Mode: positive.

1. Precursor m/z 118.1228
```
44.0499/0.756 C2H6N+ loss of C4H10O
45.0340/0.209 C2H5O+ loss of C4H11N
46.0655/0.093 C2H8N+ loss of C4H8O
58.0653/0.780 C3H8N+ loss of C3H8O
59.0734/1.000
59.9303/0.041
70.0650/0.050 C4H8N+ loss of C2H8O
71.9279/0.043
72.0809/0.533 C4H10N+ loss of C2H6O
72.9370/0.038
74.0967/0.176 C4H12N+ loss of C2H4O
100.1117/0.440 C6H14N+ loss of H2O
118.1221/0.276 C6H16NO+ precursor
```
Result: [M+H]+ of C6H15NO, probably N,N-Diethylethanolamine, CCN(CC)CCO. Likely class: Organonitrogen compounds. Confidence 0.80.
Possible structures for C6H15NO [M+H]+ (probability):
  80% N,N-Diethylethanolamine, CCN(CC)CCO
  20% not listed

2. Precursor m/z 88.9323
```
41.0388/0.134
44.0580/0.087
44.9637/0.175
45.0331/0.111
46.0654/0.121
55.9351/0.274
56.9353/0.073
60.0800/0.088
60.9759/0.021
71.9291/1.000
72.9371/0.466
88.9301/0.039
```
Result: Likely inorganic or metal-containing ion. Confidence 0.80.

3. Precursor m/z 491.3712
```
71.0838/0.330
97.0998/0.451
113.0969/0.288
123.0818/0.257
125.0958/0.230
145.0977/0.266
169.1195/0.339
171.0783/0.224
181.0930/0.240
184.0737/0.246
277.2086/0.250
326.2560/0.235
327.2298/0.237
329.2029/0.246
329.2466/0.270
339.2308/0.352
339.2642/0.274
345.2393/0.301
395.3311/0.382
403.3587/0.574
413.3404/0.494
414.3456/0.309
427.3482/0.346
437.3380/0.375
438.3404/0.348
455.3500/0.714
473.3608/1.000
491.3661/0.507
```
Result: Mass differences fit H2O to 473.3608, 2 H2O to 455.3500, 3 H2O to 437.3380. No formula scored well. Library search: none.

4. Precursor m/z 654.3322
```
316.0595/0.028
389.2400/0.026
525.1768/0.031
581.2402/0.202 C29H43O8P2+ loss of C4H11N
582.2469/0.032
637.3037/1.000 C33H51O8P2+ loss of NH3
638.3082/0.211
```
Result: Tentative composition C33H54NO8P2+. This spectrum alone may not be enough to confirm it. Confidence 0.68.
Possible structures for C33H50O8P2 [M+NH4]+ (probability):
  34% CC(C)(C)c1ccc(OP2(=O)OCC3(CO2)COP(=O)(Oc2ccc(C(C)(C)C)cc2C(C)(C)C)OC3)c(C(C)(C)C)c1
  66% not listed

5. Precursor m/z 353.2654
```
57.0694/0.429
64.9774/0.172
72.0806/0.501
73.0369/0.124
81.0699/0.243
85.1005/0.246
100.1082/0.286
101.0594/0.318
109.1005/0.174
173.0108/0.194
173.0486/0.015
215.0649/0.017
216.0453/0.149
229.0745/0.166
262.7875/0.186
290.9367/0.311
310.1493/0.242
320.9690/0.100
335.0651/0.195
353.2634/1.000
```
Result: Fragments with one fitting formula: 109.1005 C8H13+, 85.1005 C6H13+, 81.0699 C6H9+, 72.0806 C4H10N+, 57.0694 C4H9+. No formula scored well. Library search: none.

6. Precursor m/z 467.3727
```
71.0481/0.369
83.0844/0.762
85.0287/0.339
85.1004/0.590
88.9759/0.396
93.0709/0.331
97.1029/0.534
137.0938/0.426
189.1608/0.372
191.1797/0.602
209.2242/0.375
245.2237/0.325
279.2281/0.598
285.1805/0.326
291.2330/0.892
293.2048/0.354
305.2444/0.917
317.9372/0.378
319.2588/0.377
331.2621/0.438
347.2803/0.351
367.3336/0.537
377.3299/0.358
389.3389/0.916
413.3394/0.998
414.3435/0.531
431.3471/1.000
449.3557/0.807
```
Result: Tentative composition C28H51O5+.

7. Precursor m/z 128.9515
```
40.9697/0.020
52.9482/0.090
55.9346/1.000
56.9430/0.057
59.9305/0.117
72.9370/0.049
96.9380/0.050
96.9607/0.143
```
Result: Likely inorganic or metal-containing ion. Confidence 0.80.

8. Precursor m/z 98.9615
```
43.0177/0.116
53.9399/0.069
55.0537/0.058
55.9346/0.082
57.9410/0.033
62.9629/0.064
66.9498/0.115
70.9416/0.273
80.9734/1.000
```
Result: Likely inorganic or metal-containing ion. Confidence 0.80.

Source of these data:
Species: Homo sapiens
Instrument: 6545 Q-TOF LC/MS
Title: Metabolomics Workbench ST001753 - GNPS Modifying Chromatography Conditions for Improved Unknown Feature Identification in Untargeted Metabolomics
Tags: GNPS
